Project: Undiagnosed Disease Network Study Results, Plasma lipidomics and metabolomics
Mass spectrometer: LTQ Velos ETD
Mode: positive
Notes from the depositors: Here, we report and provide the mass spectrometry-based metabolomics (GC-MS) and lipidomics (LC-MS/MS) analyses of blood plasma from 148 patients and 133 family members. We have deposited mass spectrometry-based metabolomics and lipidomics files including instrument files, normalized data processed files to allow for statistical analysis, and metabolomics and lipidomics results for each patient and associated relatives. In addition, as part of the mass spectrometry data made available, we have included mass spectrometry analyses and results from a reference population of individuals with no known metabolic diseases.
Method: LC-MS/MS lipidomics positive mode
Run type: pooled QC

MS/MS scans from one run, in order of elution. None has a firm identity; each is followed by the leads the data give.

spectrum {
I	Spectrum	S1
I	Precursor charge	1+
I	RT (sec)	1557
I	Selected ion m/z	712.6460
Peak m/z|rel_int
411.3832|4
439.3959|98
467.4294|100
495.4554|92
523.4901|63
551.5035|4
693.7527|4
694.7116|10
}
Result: Tentative composition C43H86NO6+.

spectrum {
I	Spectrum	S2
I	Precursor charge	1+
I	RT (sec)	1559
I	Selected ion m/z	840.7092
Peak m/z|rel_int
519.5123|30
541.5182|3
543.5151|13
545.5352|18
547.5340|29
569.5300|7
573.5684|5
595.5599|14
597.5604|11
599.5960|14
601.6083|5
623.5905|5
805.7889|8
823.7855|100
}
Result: Ion formula C53H94NO6+; adduct and structure open. This scan alone may not settle the call.

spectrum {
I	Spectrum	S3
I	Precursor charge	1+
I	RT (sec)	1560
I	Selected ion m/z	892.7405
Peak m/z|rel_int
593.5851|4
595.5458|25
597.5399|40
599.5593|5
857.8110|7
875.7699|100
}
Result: Tentative composition C57H98NO6+. Much of the strong signal is not assigned to this ion.
